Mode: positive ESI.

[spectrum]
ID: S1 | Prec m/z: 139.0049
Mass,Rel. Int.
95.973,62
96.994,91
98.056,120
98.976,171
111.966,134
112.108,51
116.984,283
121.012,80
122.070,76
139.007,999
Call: Neutral losses: C2H2O to 96.994. Best ion formula, uncertain: C3H7O4S+. This scan alone may not settle the call. Retention time: 1.1 min.

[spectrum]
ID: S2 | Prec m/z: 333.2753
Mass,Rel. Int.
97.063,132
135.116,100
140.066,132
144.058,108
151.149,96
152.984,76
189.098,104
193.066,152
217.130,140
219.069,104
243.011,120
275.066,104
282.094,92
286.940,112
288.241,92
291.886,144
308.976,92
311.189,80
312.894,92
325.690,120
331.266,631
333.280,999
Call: Best ion formula, uncertain: C20H38NaO2+. This ion alone may not settle the call. Some main peaks are unassigned, so the spectrum may be mixed. Retention time: 1.9 min.

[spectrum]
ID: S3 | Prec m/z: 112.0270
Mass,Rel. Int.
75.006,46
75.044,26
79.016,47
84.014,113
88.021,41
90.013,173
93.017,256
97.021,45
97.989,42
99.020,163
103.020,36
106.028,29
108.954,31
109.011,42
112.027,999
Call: No confident match or formula. Retention time: 4.0 min.

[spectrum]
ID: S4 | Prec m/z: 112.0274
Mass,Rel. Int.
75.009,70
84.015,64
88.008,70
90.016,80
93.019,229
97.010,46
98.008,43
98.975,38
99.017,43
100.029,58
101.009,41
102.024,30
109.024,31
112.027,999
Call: No annotation. Retention time: 4.5 min.

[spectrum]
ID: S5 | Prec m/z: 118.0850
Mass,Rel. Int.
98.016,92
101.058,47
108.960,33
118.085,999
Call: Neutral losses: NH3 to 101.058. Best ion formula, uncertain: C5H12NO2+. This scan alone may not settle the call. Retention time: 4.6 min.

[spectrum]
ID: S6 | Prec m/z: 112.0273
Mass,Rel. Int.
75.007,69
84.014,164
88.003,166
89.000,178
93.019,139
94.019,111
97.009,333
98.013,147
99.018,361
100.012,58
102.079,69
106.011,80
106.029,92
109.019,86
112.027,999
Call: Low-mass fragments fit 99.018 C3H3N2O2+. Retention time: 7.8 min.

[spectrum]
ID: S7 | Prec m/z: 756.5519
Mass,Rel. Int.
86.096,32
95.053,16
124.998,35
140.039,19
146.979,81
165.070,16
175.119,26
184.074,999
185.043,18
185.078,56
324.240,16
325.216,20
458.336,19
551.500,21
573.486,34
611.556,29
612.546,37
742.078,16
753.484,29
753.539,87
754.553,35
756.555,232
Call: Ion C42H79NO8P+, likely [M+H]+ of C42H78NO8P; structure open. Class: Glycerophospholipids. Confidence 0.92. Retention time: 10.3 min.

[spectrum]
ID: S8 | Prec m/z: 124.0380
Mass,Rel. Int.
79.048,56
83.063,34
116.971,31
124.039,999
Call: Best ion formula, uncertain: C6H6NO2+. This scan alone may not settle the call. Retention time: 10.3 min.

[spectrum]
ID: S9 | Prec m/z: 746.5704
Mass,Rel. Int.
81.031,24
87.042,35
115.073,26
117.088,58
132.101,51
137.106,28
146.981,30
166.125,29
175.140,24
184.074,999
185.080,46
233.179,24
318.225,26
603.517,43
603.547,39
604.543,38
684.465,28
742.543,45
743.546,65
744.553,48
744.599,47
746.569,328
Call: Ion C41H81NO8P+, likely [M+H]+ of C41H80NO8P; structure open. Confidence 0.98. Retention time: 12.1 min.

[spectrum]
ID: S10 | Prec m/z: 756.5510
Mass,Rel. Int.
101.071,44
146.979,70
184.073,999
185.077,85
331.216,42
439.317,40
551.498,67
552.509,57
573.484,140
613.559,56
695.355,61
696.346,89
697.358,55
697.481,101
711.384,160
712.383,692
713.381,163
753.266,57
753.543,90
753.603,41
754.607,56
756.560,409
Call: Neutral losses: C3H9N to 697.481. Peaks explained: 697.481 C39H70O8P+, 613.559 C41H73O3+, 552.509 C38H66NO+, 439.317 C22H48O6P+, 184.073 C5H15NO4P+. Likely the lipid PC 34:3 (C42H78NO8P, [M+H]+). Confidence 0.86. Retention time: 14.1 min.

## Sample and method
Instrument: maXis
Run type: blank
Method: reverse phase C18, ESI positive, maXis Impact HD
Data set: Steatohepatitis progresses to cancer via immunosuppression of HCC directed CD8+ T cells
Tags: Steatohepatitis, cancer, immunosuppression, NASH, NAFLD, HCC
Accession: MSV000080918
